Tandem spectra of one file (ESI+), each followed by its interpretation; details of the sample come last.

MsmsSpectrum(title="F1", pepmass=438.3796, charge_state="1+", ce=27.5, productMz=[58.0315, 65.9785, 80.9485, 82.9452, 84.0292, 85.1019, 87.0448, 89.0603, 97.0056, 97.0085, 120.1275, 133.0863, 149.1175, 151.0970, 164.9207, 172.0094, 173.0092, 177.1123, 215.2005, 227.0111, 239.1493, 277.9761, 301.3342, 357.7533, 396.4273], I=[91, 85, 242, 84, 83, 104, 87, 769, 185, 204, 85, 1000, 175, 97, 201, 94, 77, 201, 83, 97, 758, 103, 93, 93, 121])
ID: Ion C23H52NO6+, likely [M+NH4]+ of C23H48O6; structure open. Elutes at 106 s.
Ranked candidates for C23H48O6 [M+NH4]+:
2-[2-[2-[2-(2-tridecoxyethoxy)ethoxy]ethoxy]ethoxy]ethanol, CCCCCCCCCCCCCOCCOCCOCCOCCOCCO: 38%
CCCCCCCCCC(CCC)OCCOCCOCCOCCOCCO: 3%
not listed: 59%
Annotated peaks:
85.1019 = C6H13+
87.0448 = C4H7O2+
149.1175 = C7H17O3+
151.0970 = C6H15O4+
215.2005 = C13H27O2+
239.1493 = C10H23O6+

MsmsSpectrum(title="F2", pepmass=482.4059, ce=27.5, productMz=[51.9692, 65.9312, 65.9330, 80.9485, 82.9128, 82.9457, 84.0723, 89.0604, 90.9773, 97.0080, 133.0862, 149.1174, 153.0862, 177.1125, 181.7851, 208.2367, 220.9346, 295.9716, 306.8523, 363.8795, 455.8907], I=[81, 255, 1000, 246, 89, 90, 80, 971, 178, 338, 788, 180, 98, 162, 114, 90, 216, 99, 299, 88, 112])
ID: Ion C25H56NO7+, likely [M+NH4]+ of C25H52O7; structure open. Much of the strong signal is not assigned to this ion. Elutes at 107 s.

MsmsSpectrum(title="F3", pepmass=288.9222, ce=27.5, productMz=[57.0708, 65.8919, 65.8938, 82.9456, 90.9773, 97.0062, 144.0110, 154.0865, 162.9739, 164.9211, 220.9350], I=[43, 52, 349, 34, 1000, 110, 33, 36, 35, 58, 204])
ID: Reads as inorganic or metal-containing ion. A better scan would help confirm this. The spectrum may be mixed. Elutes at 105 s.

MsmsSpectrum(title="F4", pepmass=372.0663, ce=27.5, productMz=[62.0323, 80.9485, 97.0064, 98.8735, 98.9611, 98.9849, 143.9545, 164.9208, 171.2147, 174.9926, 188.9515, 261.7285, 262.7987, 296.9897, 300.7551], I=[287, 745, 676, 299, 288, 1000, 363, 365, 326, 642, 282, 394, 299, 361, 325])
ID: Reads as inorganic or metal-containing ion. The spectrum may be mixed. Elutes at 103 s.

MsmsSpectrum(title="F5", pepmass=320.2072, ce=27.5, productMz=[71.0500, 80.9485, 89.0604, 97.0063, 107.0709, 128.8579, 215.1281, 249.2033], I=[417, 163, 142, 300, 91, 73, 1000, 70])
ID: [M+NH4]+ of C15H26O6, probably Tributyrin (C4:0), CCCC(=O)OCC(COC(=O)CCC)OC(=O)CCC. Likely class: Glycerolipids. Elutes at 104 s.
Ranked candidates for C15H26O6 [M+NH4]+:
Tributyrin (C4:0), CCCC(=O)OCC(COC(=O)CCC)OC(=O)CCC: 87%
2,3-bis(2-methylpropanoyloxy)propyl 2-methylpropanoate, CC(C)C(=O)OCC(COC(=O)C(C)C)OC(=O)C(C)C: 4%
not listed: 9%
Annotated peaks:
71.0500 = C4H7O+ from *C(=O)CCC
89.0604 = C4H9O2+ from *OC(=O)CCC
107.0709 = C4H11O3+
215.1281 = C11H19O4+

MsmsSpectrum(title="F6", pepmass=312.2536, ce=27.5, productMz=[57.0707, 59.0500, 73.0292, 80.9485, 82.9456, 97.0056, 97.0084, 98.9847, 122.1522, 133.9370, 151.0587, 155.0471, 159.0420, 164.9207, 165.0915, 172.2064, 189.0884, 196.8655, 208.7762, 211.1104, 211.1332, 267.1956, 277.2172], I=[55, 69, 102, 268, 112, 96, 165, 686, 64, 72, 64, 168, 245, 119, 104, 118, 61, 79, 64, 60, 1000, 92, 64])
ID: The ion is C18H34NO3+. A better scan would help confirm this. The spectrum may be mixed. Elutes at 103 s.

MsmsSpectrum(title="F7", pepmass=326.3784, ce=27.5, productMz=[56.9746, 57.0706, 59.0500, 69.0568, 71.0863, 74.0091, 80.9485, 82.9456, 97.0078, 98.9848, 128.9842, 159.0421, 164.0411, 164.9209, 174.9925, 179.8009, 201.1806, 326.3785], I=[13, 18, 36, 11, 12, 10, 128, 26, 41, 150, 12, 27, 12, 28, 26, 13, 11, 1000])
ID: Best ion formula, uncertain: C22H48N+. This spectrum alone may not be enough to confirm it. Elutes at 103 s.

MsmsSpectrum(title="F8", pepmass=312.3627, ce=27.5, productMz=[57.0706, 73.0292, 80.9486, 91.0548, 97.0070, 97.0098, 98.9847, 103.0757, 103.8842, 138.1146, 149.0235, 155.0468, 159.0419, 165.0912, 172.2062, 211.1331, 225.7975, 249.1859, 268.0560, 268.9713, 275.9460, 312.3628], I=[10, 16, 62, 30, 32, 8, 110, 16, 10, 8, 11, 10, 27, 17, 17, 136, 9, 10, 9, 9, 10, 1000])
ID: Best ion formula, uncertain: C21H46N+. This spectrum alone may not be enough to confirm it. The spectrum may be mixed. Elutes at 103 s.

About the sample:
Organism or sample type: Homo sapiens
MS platform: Thermo Q Exactive Orbitrap
Sample metadata: time: day 19; extract: hexane phase; treatment: adipogenic differentiation cocktail; strain: TERT-hWA; material: Adipocyte spheroids; method: hexane phase; reversed phase C18; positive mode
Title: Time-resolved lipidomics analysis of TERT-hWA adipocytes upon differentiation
